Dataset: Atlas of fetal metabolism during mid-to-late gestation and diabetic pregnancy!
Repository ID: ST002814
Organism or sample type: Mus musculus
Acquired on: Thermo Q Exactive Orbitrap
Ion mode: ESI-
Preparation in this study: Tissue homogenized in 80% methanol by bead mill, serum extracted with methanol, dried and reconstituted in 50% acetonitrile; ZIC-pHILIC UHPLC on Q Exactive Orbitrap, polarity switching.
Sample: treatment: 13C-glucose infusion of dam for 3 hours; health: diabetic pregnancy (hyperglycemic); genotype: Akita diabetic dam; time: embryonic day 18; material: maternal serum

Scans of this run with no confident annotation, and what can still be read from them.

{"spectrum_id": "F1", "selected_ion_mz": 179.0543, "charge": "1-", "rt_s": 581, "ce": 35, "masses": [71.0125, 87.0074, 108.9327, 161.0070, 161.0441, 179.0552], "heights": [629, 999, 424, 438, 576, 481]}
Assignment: Ion C6H11O6-, likely [M-H]- of C6H12O6; structure open.

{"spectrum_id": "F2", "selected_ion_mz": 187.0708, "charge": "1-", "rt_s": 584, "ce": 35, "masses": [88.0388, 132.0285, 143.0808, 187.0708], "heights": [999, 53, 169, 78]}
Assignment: Best ion formula, uncertain: C7H11N2O4-. This ion alone may not settle the call. Much of the strong signal is not assigned to this ion.

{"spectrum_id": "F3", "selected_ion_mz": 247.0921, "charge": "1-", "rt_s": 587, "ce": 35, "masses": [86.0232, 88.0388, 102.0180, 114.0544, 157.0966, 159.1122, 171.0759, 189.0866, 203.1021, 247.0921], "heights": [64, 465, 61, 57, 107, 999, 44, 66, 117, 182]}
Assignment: Composition C9H15N2O6-; not identified further. Much of the strong signal is not assigned to this ion.

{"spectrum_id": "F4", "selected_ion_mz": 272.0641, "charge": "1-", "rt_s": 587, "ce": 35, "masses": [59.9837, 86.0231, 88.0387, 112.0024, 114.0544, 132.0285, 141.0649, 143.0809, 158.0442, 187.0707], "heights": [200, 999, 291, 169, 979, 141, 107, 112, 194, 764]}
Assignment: No confident formula. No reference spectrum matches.

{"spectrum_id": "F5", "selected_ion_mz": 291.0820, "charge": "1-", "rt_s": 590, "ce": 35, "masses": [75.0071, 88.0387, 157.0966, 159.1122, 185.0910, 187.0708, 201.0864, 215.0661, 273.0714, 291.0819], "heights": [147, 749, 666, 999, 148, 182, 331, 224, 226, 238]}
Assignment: Composition C10H15N2O8-; not identified further.

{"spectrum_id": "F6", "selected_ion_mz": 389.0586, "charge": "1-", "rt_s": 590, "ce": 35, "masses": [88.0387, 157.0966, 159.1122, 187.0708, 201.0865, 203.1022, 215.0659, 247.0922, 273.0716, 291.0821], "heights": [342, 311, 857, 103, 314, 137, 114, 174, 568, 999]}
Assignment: Best ion formula, uncertain: C10H18N2O12P-.

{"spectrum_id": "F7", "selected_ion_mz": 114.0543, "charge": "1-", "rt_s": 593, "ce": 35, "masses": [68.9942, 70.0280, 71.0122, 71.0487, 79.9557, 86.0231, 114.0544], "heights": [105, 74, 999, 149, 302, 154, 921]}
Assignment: Neutral losses: C2H4 to 86.0231, HNCO to 71.0487. No confident formula. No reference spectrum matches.

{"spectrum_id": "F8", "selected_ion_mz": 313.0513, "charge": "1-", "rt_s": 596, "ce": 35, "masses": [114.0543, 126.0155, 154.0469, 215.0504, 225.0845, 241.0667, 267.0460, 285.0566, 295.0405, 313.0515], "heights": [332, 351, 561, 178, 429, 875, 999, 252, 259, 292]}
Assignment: Neutral losses: H2O to 295.0405, CO to 285.0566, CH2O2 to 267.0460. No confident formula. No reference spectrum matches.

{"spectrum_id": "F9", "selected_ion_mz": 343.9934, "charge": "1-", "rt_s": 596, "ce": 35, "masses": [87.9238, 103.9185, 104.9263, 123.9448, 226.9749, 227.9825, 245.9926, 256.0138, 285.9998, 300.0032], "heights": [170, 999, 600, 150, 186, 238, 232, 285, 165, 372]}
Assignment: Likely inorganic or metal-containing ion. Estimated probability 0.80.

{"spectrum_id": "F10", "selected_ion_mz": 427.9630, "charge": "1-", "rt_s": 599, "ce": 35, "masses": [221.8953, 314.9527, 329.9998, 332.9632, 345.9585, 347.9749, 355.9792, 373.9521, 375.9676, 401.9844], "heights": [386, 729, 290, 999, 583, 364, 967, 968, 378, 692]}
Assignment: Likely inorganic or metal-containing ion. Estimated probability 0.80.

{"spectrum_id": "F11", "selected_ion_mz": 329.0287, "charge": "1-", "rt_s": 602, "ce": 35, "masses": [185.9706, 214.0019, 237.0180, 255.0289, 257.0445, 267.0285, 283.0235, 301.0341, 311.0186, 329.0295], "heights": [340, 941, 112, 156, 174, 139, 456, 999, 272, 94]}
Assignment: Best ion formula, uncertain: C16H9O8-. The call may need more than this one scan. Estimated probability 0.74.
Assigned peaks: 329.0295: precursor; 301.0341: C15H9O7- (CO lost); 257.0445: C14H9O5- (C2O3 lost)

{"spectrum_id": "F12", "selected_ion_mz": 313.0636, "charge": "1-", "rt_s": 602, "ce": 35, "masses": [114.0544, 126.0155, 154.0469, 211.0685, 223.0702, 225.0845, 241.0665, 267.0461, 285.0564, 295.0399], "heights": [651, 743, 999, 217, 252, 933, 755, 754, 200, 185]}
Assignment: Composition C10H14N2NaO8-; not identified further. Likely class: Carboxylic acids and derivatives. This ion alone may not settle the call. Estimated probability 0.98.
Assigned peaks: 241.0665: C6H13N2O8- (C4HNa lost); 225.0845: C8H14N2NaO4- (C2O4 lost); 223.0702: C8H12N2NaO4- (C2H2O4 lost); 211.0685: C7H12N2NaO4- (C3H2O4 lost); 114.0544: C3H9NNaO2- (C7H5NO6 lost)

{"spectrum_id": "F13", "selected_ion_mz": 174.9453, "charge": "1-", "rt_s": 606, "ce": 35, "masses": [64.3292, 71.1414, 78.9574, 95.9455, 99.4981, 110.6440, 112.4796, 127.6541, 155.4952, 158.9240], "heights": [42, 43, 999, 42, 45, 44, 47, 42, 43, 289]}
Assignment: Likely inorganic or metal-containing ion. This scan alone may not settle the call. Estimated probability 0.78.

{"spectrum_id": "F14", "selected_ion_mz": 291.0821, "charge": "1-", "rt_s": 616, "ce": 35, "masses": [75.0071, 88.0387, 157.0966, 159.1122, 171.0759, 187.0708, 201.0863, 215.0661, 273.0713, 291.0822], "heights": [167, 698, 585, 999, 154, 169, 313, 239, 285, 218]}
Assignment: EDTA, O=C(O)CN(CCN(CC(=O)O)CC(=O)O)CC(=O)O; C10H16N2O8, [M-H]-. No standard was run.

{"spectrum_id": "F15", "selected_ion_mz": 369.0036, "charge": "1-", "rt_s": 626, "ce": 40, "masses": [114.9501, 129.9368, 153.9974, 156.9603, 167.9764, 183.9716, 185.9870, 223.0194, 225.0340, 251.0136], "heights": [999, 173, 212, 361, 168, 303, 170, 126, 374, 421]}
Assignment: Likely inorganic or metal-containing ion. Estimated probability 0.80.

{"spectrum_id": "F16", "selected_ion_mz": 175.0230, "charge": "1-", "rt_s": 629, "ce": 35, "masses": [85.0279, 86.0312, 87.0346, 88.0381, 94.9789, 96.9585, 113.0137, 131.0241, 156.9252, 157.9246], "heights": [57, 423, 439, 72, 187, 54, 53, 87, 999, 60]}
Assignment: Composition C6H7O6-; not identified further. This scan alone may not settle the call. Much of the strong signal is not assigned to this ion. The spectrum may be mixed.

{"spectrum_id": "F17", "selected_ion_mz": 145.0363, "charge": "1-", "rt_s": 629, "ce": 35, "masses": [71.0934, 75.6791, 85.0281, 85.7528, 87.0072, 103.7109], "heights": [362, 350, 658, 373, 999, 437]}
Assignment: Best ion formula, uncertain: C3H5N4O3-. Estimated probability 0.55.
Possible structures for C3H6N4O3 [M-H]- (probability): 39% Triuret, NC(=O)NC(=O)NC(N)=O; 61% not listed

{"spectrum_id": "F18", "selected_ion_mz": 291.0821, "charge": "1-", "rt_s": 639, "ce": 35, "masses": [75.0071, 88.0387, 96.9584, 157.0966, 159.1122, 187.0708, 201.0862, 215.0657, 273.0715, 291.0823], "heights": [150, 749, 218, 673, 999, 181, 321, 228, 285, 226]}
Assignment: EDTA, O=C(O)CN(CCN(CC(=O)O)CC(=O)O)CC(=O)O; C10H16N2O8, [M-H]-. No standard was run.

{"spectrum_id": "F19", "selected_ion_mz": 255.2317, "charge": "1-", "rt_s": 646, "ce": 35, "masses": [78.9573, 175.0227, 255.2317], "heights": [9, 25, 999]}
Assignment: Composition C16H31O2-; not identified further. This scan alone may not settle the call.

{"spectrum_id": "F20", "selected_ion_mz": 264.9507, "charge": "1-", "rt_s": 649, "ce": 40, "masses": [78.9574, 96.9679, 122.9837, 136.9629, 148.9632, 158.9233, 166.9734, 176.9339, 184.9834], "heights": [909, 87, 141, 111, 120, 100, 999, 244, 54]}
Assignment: [M-H]- of C3H8O10P2; best candidate, uncertain: 2,3-Bisphosphoglyceric acid, O=C(O)C(COP(=O)(O)O)OP(=O)(O)O. Much of the strong signal is not assigned to this ion.

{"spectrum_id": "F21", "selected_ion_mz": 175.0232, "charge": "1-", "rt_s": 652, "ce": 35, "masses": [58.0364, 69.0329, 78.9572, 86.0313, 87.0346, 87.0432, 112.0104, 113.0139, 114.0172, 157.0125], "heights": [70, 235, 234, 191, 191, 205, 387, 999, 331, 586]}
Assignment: Composition C6H7O6-; not identified further. This scan alone may not settle the call. Much of the strong signal is not assigned to this ion. The spectrum may be mixed.

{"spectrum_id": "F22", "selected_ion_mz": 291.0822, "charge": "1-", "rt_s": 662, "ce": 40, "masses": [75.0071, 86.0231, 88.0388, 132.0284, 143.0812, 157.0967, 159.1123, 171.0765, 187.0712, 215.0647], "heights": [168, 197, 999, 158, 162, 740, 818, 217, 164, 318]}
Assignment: EDTA, O=C(O)CN(CCN(CC(=O)O)CC(=O)O)CC(=O)O; C10H16N2O8, [M-H]-. No standard was run.

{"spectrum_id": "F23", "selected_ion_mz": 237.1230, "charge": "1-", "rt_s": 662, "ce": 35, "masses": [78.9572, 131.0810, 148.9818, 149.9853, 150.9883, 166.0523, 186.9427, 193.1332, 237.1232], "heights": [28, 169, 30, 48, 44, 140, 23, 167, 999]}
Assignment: Best ion formula, uncertain: C12H17N2O3-. This scan alone may not settle the call.

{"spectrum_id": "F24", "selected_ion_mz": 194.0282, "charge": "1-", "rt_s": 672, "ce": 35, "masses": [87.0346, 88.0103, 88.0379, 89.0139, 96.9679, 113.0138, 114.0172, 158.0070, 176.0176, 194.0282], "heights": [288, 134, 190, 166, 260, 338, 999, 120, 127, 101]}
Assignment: Neutral losses: H2O to 176.0176, 2 H2O to 158.0070. No confident formula. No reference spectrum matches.

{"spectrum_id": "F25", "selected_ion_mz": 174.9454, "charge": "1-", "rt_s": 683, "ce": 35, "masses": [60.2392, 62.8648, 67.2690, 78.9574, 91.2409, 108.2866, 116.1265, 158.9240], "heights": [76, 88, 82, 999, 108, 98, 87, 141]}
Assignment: Likely inorganic or metal-containing ion. This scan alone may not settle the call. Estimated probability 0.78.

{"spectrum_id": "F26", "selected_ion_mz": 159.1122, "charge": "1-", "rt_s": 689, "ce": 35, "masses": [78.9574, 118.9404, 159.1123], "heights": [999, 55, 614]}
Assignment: Composition C7H15N2O2-; not identified further. Possibly formed in the source. Much of the strong signal is not assigned to this ion. The spectrum may be mixed.

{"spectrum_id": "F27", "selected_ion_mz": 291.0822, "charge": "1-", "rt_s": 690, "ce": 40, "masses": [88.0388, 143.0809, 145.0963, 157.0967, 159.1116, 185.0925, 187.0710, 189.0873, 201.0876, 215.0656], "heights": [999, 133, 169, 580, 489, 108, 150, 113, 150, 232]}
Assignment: Likely EDTA, O=C(O)CN(CCN(CC(=O)O)CC(=O)O)CC(=O)O (C10H16N2O8, [M-H]-).

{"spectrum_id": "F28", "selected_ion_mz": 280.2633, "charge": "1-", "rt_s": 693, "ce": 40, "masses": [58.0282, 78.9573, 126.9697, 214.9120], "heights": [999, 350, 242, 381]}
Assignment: Best ion formula, uncertain: C18H34NO-. Much of the strong signal is not assigned to this ion.

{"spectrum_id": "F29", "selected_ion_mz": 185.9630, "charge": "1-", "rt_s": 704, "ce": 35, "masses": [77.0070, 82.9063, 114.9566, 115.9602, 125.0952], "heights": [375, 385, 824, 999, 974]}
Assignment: Likely inorganic or metal-containing ion. Estimated probability 0.65.

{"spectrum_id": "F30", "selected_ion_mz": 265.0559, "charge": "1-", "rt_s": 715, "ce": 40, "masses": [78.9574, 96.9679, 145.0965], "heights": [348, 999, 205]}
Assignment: Likely inorganic or metal-containing ion. Estimated probability 0.80.
